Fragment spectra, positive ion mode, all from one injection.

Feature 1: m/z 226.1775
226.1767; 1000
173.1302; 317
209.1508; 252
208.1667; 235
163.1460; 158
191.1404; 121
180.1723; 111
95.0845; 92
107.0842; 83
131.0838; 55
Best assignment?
Candidate ion formulas, none certain: C11H25NNaO2+ 0.20. Precursor loses NH3 to 209.1508, H2O to 208.1667, H2O + NH3 to 191.1404, CH2O2 to 180.1723. Retention time: 28.5 min.

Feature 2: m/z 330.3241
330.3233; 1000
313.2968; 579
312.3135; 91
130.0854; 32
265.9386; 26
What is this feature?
Precursor loses NH3 to 313.2968, H2O to 312.3135. Retention time: 28.5 min.

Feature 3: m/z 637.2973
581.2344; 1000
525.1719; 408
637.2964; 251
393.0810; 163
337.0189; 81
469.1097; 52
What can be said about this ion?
Candidate ion formulas, none certain: C34H46NaO10+ 0.19; C31H45N2O12+ 0.14. Precursor loses C4H8 to 581.2344. Retention time: 29.4 min.

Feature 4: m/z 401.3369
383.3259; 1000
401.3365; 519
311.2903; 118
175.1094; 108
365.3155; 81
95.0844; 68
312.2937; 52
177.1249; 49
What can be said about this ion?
Candidate ion formulas, none certain: C22H45N2O4+ 0.82. If right, neutral C22H44N2O4, [M+H]+. If C22H45N2O4+: peaks explained: 383.3259 C22H43N2O3+, 365.3155 C22H41N2O2+. Precursor loses H2O to 383.3259. Retention time: 29.5 min.

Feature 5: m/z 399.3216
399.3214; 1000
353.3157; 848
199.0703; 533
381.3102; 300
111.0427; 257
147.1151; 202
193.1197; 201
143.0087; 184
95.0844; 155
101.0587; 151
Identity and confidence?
Precursor loses H2O to 381.3102, CH2O2 to 353.3157. Retention time: 29.5 min.

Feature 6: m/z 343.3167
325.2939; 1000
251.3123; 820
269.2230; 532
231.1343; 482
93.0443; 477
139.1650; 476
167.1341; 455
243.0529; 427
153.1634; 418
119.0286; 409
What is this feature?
Small ions: 93.0443 C5H5N2+. Retention time: 29.7 min.

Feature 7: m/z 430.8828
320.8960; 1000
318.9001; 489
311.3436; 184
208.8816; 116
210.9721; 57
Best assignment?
Likely inorganic or metal-containing ion. Estimated probability 0.80. Retention time: 30.4 min.

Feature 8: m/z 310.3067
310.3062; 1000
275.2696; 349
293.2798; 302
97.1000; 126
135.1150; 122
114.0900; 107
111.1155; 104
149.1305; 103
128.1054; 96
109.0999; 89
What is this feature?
Precursor loses NH3 to 293.2798, H2O + NH3 to 275.2696. Retention time: 30.5 min.

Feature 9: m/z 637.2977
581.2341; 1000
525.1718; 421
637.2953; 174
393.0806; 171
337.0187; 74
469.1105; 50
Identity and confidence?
Candidate ion formulas, none certain: C31H45N2O12+ 0.15. Precursor loses C4H8 to 581.2341. Retention time: 30.6 min.

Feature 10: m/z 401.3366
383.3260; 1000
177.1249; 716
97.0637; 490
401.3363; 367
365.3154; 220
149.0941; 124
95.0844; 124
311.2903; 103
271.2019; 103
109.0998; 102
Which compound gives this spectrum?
Tentative composition C22H45N2O4+. This scan alone may not settle the call. Retention time: 31.4 min.

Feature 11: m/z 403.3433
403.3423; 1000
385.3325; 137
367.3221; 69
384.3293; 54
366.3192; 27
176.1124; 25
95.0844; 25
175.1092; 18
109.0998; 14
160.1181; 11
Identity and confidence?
Precursor loses H2O to 385.3325, 2 H2O to 367.3221. Retention time: 31.7 min.

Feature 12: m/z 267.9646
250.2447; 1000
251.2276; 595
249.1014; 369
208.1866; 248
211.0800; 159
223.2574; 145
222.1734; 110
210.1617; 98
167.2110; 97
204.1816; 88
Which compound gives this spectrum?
Likely inorganic or metal-containing ion. This scan alone may not settle the call. Estimated probability 0.78. Retention time: 32.2 min.

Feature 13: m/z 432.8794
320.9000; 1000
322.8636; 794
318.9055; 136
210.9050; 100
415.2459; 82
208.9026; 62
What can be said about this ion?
Likely inorganic or metal-containing ion. This scan alone may not settle the call. Estimated probability 0.78. Retention time: 32.2 min.

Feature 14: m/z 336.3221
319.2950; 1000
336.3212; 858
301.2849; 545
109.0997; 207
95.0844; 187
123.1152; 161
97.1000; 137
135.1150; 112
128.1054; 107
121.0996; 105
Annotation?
Precursor loses NH3 to 319.2950, H2O + NH3 to 301.2849. Retention time: 32.4 min.

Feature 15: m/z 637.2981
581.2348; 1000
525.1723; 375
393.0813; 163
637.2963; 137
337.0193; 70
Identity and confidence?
Candidate ion formulas, none certain: C34H46NaO10+ 0.35. Precursor loses C4H8 to 581.2348. Retention time: 32.7 min.

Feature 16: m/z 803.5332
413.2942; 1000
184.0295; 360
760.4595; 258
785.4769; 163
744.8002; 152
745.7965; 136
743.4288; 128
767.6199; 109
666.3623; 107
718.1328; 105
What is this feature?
Tentative composition C45H76N2O8P+. This scan alone may not settle the call. Retention time: 32.9 min.

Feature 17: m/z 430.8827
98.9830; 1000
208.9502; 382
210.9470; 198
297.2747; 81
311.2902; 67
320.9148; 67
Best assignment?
Likely inorganic or metal-containing ion. Estimated probability 0.80. Retention time: 33.2 min.

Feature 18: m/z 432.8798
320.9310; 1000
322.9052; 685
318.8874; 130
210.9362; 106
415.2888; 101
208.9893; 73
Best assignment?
Likely inorganic or metal-containing ion. This scan alone may not settle the call. Estimated probability 0.75. Retention time: 33.6 min.

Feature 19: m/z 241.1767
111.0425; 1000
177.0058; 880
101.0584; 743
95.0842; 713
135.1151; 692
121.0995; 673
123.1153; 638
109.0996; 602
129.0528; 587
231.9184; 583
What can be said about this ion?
No confident match or formula. Retention time: 34.0 min.

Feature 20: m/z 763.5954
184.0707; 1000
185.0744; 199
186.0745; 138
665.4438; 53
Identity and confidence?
Tentative composition C41H84N2O8P+. This scan alone may not settle the call. Retention time: 34.1 min.

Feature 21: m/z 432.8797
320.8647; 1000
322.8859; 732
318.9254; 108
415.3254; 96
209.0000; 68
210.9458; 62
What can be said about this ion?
Likely inorganic or metal-containing ion. Estimated probability 0.65. Retention time: 34.6 min.

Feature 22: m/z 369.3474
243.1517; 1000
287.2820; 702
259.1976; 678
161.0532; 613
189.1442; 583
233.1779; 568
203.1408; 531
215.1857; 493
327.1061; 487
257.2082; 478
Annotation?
No annotation. Retention time: 35.1 min.

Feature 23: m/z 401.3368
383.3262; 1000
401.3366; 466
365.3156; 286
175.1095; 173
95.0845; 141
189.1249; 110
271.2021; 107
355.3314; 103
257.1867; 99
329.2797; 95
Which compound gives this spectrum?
Candidate ion formulas, none certain: C22H45N2O4+ 0.83. If right, neutral C22H44N2O4, [M+H]+. If C22H45N2O4+: peaks explained: 383.3262 C22H43N2O3+, 365.3156 C22H41N2O2+, 355.3314 C21H43N2O2+, 271.2021 C14H27N2O3+. Precursor loses H2O to 383.3262, 2 H2O to 365.3156, CH2O2 to 355.3314. Retention time: 35.3 min.

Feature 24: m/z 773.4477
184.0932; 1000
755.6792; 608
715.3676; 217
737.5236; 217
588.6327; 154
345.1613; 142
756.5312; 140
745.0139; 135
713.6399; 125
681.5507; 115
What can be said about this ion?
Tentative composition C41H66NaO12+. This scan alone may not settle the call. Some main peaks are unassigned, so the spectrum may be mixed. Retention time: 35.3 min.

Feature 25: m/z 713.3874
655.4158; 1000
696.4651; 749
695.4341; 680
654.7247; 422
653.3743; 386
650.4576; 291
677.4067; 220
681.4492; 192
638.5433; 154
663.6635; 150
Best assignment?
Tentative composition C38H58NaO11+. Some main peaks are unassigned, so the spectrum may be mixed. Retention time: 35.4 min.

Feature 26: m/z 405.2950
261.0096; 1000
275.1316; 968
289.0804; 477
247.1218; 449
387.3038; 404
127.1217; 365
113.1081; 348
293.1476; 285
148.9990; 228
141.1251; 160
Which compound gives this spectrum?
Small ions: 113.1081 C6H13N2+. Retention time: 35.7 min.

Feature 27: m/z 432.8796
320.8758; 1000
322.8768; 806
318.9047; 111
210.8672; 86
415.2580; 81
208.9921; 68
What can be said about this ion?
Likely inorganic or metal-containing ion. This scan alone may not settle the call. Estimated probability 0.74. Retention time: 35.8 min.

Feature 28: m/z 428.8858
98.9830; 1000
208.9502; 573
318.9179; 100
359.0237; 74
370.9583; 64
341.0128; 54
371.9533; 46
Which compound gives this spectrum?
Likely inorganic or metal-containing ion. Estimated probability 0.80. Retention time: 36.0 min.

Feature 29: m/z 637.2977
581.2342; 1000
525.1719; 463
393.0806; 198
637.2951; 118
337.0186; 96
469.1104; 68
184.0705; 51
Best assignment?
Candidate ion formulas, none certain: C34H46NaO10+ 0.37. Precursor loses C4H8 to 581.2342. Retention time: 36.3 min.

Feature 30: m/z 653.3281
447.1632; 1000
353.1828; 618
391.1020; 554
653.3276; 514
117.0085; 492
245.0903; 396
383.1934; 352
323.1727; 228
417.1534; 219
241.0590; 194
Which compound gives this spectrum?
Candidate ion formulas, none certain: C32H49N2O12+ 0.08. Retention time: 36.5 min.

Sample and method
Species: Homo sapiens
Mass spectrometer: LTQ Orbitrap Velos
Preparation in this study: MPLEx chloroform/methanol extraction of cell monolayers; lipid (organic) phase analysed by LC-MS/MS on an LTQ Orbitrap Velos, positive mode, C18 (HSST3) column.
Sample metadata: strain: Calu-3; time: 0 h; material: cultured lung cells, lipid extract; method: lipidomics LC-MS/MS, positive mode, C18 column, LTQ Orbitrap Velos; treatment: pandemic H1N1 influenza virus (Cal04); extract: MPLEx chloroform/methanol, organic phase (lipids)
Data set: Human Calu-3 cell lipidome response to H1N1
